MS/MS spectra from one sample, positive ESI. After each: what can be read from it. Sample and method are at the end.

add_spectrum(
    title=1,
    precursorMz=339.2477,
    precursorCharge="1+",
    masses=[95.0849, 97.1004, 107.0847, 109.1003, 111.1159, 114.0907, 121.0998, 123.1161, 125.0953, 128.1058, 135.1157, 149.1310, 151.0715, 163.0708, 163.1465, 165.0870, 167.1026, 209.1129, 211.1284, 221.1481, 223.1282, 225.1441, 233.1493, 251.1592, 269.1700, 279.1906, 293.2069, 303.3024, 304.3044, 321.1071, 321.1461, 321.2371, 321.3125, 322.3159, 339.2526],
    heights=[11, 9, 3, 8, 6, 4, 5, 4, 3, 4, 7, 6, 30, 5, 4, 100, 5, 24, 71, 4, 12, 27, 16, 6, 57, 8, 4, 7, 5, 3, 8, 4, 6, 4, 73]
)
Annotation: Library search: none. Ranked ion formulas (unconfirmed): C18H36NaO4+ 0.18. Low-mass fragments fit 135.1157 C10H15+, 111.1159 C8H15+, 109.1003 C8H13+, 97.1004 C7H13+, 95.0849 C7H11+. tR 7.2 min.

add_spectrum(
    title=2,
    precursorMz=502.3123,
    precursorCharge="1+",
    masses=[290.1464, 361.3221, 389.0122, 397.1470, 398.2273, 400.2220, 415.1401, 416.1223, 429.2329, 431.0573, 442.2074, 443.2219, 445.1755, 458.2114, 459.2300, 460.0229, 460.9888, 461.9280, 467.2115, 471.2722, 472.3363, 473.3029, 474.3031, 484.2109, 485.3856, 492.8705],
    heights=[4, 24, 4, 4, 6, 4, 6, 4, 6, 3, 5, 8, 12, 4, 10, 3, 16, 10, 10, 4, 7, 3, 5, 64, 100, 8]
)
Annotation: Ion formula probably C29H44NO6+. This scan alone may not settle the call. Much of the strong signal is not assigned to this ion. tR 7.3 min.

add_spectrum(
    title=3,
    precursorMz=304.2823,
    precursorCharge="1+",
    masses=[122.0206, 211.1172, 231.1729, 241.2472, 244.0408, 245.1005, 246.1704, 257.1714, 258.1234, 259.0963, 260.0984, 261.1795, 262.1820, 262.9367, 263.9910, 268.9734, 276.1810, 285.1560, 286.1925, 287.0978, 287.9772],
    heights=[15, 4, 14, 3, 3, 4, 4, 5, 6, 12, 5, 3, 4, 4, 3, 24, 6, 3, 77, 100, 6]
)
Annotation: Ion formula probably C17H38NO3+. Much of the strong signal is not assigned to this ion. tR 7.3 min.

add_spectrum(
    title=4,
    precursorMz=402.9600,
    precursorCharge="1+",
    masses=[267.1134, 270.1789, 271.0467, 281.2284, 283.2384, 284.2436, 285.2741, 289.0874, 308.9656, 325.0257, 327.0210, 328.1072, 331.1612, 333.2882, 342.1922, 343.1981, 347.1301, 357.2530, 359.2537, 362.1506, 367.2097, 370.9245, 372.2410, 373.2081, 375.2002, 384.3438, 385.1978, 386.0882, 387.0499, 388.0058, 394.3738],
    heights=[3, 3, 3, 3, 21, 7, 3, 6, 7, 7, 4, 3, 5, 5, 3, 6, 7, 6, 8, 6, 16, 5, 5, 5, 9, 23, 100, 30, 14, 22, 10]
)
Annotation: Likely inorganic or metal-containing ion. This scan alone may not settle the call. Confidence 0.78. tR 7.3 min.

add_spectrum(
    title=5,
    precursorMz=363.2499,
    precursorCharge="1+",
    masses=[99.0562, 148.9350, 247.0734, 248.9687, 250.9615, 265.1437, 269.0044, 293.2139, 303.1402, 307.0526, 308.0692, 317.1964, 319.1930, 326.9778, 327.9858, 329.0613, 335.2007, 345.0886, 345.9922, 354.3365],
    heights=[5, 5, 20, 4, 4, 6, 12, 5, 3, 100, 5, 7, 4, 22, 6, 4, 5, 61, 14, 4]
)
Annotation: Ion formula probably C22H35O4+. Much of the strong signal is not assigned to this ion. tR 7.4 min.

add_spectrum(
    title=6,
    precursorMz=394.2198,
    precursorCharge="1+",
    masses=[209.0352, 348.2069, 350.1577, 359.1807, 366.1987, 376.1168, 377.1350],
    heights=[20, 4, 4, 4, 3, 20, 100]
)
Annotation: Ion formula probably C21H32NO6+. This scan alone may not settle the call. Much of the strong signal is not assigned to this ion. tR 7.4 min.

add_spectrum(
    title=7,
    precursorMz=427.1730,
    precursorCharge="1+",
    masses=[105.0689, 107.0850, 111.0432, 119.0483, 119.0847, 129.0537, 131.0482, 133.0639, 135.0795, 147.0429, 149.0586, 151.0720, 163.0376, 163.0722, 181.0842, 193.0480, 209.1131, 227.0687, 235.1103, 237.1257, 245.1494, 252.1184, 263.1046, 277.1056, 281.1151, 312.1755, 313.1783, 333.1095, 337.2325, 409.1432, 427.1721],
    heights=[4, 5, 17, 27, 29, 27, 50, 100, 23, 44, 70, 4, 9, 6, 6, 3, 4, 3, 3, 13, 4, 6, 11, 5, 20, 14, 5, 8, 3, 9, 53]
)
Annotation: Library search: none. Ranked ion formulas (unconfirmed): C25H23N4O3+ 0.52; C24H27O7+ 0.25. If right, neutral C25H22N4O3, [M+H]+. If C25H23N4O3+: fragments: 281.1151 C18H17O3+, 277.1056 C16H13N4O+, 263.1046 C18H15O2+, 237.1257 C17H17O+, 181.0842 C10H13O3+, 163.0376 C9H7O3+, 149.0586 C9H9O2+, 147.0429 C9H7O2+, 135.0795 C9H11O+, 133.0639 C9H9O+, 131.0482 C9H7O+, 129.0537 C6H9O3+, 119.0847 C9H11+, 119.0483 C8H7O+, 111.0432 C6H7O2+, 107.0850 C8H11+, 105.0689 C8H9+. tR 7.4 min.

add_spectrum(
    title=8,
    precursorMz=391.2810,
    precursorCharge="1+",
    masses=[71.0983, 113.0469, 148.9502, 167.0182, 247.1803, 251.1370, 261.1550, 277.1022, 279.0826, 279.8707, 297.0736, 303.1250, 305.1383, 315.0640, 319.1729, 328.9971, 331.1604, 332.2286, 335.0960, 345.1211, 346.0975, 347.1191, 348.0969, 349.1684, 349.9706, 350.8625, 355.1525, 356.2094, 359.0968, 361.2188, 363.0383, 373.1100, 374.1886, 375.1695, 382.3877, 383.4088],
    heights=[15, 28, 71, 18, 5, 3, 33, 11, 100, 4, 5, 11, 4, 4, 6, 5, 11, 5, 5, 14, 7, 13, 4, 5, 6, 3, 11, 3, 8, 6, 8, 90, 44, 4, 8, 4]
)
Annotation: Ion formula probably C24H39O4+. This scan alone may not settle the call. Much of the strong signal is not assigned to this ion. tR 7.6 min.

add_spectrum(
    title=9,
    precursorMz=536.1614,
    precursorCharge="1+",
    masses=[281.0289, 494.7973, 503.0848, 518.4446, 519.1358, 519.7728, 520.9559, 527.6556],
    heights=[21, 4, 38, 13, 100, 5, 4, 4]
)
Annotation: Likely siloxane background ion. This scan alone may not settle the call. Confidence 0.93. tR 7.7 min.

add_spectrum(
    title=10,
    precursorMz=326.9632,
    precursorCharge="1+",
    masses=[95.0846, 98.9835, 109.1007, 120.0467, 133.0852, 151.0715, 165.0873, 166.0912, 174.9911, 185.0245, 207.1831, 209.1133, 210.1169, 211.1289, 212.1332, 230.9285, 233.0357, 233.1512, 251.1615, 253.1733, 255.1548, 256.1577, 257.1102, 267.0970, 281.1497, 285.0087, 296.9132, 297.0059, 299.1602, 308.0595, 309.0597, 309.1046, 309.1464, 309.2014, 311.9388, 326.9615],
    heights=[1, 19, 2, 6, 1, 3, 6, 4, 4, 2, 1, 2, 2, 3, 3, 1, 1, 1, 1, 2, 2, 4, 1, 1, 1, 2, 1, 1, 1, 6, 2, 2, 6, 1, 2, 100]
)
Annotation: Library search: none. No formula scored well. Low-mass fragments fit 109.1007 C8H13+, 95.0846 C7H11+. tR 7.7 min.

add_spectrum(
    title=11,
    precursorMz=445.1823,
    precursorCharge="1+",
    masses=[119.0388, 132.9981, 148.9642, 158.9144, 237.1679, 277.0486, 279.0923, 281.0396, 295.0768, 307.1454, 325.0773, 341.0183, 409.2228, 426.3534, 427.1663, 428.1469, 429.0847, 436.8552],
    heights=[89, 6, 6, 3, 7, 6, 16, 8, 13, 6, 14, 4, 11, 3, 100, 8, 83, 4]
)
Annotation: Composition C24H29O8+; not identified further. This scan alone may not settle the call. Much of the strong signal is not assigned to this ion. tR 7.8 min.

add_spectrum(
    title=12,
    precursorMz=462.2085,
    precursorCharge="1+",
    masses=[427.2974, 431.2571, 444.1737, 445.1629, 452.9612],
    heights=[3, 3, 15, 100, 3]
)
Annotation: Ion formula probably C24H32NO8+. This ion alone may not settle the call. Much of the strong signal is not assigned to this ion. tR 7.8 min.

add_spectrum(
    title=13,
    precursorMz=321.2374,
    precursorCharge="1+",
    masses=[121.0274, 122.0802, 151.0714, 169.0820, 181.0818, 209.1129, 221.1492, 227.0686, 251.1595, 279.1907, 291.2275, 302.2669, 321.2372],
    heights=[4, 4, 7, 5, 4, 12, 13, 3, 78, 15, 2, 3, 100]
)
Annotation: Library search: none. Ranked ion formulas (unconfirmed): C18H34NaO3+ 0.14. Mass differences fit C3H6 to 279.1907. Low-mass fragments fit 122.0802 C4H12NO3+. tR 7.8 min.

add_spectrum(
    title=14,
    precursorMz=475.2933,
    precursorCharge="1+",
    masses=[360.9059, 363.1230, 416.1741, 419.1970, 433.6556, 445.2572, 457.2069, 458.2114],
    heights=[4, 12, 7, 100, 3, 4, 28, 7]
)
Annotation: Ion formula probably C28H44O4P+. This scan alone may not settle the call. Much of the strong signal is not assigned to this ion. tR 7.9 min.

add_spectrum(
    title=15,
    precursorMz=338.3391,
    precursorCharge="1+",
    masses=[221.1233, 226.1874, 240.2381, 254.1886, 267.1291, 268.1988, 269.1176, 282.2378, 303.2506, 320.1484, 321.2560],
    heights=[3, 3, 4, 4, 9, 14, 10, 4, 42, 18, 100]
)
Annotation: Composition C22H44NO+; not identified further. This scan alone may not settle the call. Much of the strong signal is not assigned to this ion. tR 7.9 min.

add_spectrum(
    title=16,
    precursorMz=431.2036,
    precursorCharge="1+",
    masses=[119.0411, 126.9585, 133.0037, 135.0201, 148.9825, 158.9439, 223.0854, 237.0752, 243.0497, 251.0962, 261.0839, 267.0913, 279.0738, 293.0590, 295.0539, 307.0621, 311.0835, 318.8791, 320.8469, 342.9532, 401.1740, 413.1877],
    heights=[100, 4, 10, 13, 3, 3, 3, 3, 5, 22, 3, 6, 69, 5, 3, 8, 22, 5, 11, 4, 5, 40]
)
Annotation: Composition C24H31O7+; not identified further. This scan alone may not settle the call. Much of the strong signal is not assigned to this ion. tR 8.0 min.

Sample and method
Source: Homo sapiens
Instrument: LTQ Orbitrap Velos
Preparation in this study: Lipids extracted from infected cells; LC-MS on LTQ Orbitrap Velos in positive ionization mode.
Dose: MOI 5
Time: 0 h post-infection
Strain: 2B4
Treatment: icSARS-CoV delta ORF6 mutant infection
Material: cells
Method: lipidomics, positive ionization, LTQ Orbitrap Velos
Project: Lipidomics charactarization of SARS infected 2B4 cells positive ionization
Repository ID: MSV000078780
